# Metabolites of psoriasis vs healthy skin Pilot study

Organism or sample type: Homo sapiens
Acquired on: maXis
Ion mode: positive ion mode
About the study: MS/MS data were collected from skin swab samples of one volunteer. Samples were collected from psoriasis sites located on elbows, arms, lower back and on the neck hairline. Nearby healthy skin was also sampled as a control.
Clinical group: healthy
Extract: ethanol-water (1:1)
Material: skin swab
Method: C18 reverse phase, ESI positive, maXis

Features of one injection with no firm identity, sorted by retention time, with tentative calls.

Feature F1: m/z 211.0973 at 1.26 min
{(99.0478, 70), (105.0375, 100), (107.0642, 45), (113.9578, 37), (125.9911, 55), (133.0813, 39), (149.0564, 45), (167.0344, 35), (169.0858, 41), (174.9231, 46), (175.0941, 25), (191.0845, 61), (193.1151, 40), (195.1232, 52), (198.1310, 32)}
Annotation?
Tentative composition C11H15O4+. A better scan would help confirm this. Some main peaks are unassigned, so the spectrum may be mixed.

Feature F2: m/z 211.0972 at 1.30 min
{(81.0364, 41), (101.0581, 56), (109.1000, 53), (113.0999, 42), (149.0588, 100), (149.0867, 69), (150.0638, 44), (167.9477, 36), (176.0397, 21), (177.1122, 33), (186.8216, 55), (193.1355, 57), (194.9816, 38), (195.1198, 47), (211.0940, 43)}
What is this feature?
Tentative composition C11H15O4+. A better scan would help confirm this. Some main peaks are unassigned, so the spectrum may be mixed.

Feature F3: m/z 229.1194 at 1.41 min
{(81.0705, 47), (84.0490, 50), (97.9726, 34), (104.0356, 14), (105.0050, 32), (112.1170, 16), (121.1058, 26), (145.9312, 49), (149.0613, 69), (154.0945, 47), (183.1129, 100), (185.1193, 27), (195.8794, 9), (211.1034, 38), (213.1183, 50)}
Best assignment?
Losses from the precursor: CH2O2 to 183.1129. Small ions: 81.0705 C6H9+.

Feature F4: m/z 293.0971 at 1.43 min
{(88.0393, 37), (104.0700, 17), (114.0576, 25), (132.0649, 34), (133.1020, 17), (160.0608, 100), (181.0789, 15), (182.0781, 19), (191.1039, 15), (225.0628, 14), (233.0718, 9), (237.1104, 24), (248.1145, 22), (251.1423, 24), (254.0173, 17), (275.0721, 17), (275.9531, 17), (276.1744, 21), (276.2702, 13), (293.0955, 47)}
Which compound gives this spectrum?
Tentatively EDTA, O=C(O)CN(CCN(CC(=O)O)CC(=O)O)CC(=O)O (C10H16N2O8, [M+H]+).

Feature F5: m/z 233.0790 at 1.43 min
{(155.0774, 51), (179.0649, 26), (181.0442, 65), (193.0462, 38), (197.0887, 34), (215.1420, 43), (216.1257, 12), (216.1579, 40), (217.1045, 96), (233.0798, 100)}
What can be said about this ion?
Tentative composition C11H14NaO4+. Another ion of the same compound would help confirm this. Some main peaks are unassigned, so the spectrum may be mixed.

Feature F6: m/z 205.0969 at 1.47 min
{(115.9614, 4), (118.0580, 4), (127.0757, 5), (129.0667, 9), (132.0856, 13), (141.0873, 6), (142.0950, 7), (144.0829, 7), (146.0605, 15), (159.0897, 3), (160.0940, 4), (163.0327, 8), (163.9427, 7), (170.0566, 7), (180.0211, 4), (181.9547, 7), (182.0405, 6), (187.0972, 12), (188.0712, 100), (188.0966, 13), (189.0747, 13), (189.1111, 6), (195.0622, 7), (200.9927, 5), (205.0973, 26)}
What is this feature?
Likely formula C11H12N2O2 ([M+H]+, ion C11H13N2O2+).
Peak assignments: 127.0757 C7H11O2+ (loss of C4H2N2) | 129.0667 C5H9N2O2+ (loss of C6H4) | 146.0605 C9H8NO+ (loss of C2H5NO) | 188.0712 C11H10NO2+ (loss of NH3) | 205.0973 C11H13N2O2+ (precursor)
Ranked candidates for C11H12N2O2 [M+H]+: Tryptophan, NC(Cc1c[nH]c2ccccc12)C(=O)O: 0.30 | 2-(1H-indol-3-ylmethylamino)acetic acid, O=C(O)CNCc1c[nH]c2ccccc12: 0.04 | something else: 0.66

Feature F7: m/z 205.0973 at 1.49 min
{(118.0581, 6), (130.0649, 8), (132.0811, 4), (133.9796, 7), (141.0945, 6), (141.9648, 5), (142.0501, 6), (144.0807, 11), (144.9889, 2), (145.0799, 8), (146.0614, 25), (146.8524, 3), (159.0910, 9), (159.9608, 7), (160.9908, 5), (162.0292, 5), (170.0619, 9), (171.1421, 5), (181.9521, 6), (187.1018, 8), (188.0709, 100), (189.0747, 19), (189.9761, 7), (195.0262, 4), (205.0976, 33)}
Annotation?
Likely formula C11H12N2O2 ([M+H]+, ion C11H13N2O2+). A better scan would help confirm this.
Peak assignments: 130.0649 C9H8N+ (loss of C2H5NO2) | 132.0811 C9H10N+ (loss of C2H3NO2) | 144.0807 C10H10N+ (loss of CH3NO2) | 159.0910 C10H11N2+ (loss of CH2O2) | 188.0709 C11H10NO2+ (loss of NH3) | 205.0976 C11H13N2O2+ (precursor)
Ranked candidates for C11H12N2O2 [M+H]+: Tryptophan, NC(Cc1c[nH]c2ccccc12)C(=O)O: 0.27 | 2-(1H-indol-3-ylmethylamino)acetic acid, O=C(O)CNCc1c[nH]c2ccccc12: 0.04 | something else: 0.69

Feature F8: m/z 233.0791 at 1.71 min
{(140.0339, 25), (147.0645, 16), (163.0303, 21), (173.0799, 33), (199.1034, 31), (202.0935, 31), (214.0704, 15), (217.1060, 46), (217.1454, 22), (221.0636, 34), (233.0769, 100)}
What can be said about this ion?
Tentative composition C11H14NaO4+. Another ion of the same compound would help confirm this. Some main peaks are unassigned, so the spectrum may be mixed.

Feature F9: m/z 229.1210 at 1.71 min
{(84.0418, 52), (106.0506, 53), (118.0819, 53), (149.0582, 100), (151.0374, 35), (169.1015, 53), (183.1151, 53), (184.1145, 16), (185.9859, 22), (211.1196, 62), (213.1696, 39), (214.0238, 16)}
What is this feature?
Losses from the precursor: CH2O2 to 183.1151. Small ions: 169.1015 C13H13+.

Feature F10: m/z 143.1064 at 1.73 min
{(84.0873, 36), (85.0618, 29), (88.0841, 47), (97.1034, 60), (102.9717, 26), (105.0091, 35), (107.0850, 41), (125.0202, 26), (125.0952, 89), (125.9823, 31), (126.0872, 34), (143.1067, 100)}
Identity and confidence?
Likely formula C8H14O2 ([M+H]+, ion C8H15O2+).

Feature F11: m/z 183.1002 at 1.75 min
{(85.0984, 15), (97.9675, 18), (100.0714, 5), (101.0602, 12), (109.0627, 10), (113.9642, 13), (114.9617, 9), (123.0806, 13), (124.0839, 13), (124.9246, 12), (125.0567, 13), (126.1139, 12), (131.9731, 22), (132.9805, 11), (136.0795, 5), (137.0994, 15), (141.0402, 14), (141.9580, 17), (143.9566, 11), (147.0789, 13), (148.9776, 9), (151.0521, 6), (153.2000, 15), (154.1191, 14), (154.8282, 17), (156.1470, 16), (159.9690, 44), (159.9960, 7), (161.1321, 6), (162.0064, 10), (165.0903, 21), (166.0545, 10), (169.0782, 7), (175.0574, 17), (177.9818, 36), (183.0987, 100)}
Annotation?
Losses from the precursor: H2O to 165.0903, 2 H2O to 147.0789. Small ions: 123.0806 C8H11O+, 101.0602 C5H9O2+.

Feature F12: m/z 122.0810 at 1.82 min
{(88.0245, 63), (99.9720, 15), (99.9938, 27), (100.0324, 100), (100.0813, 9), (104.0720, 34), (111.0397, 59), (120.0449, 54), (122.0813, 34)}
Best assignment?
Tentative composition C4H12NO3+. A better scan would help confirm this. Some main peaks are unassigned, so the spectrum may be mixed.

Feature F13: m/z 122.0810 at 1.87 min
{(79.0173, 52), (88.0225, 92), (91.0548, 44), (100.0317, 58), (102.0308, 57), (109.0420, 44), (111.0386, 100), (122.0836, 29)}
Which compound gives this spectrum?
Tentative composition C4H12NO3+. Some main peaks are unassigned, so the spectrum may be mixed.

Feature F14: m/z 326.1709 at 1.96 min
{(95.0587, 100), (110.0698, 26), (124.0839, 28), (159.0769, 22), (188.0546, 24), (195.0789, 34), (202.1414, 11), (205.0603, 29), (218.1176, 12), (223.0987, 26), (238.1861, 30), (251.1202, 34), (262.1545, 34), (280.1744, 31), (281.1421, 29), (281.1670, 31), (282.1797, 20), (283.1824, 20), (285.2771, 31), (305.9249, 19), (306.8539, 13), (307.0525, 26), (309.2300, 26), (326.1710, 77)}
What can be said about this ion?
Losses from the precursor: CO2 to 282.1797, CH2O2 + H2O to 262.1545.

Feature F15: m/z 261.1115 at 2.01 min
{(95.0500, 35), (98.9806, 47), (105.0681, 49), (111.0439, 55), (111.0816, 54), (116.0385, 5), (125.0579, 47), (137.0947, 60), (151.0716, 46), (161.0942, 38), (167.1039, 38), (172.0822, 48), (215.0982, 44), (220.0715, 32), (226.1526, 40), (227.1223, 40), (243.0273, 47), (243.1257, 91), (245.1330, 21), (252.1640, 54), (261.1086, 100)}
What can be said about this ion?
Losses from the precursor: H2S to 227.1223. Small ions: 111.0439 C6H7O2+.

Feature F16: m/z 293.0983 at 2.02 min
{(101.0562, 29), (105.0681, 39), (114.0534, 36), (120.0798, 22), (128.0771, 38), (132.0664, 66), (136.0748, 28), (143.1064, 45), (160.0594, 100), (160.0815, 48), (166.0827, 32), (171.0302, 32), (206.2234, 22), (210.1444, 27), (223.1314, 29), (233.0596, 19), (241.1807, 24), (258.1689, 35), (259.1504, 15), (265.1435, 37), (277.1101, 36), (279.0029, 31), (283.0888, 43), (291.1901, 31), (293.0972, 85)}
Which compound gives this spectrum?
Tentatively EDTA, O=C(O)CN(CCN(CC(=O)O)CC(=O)O)CC(=O)O (C10H16N2O8, [M+H]+).
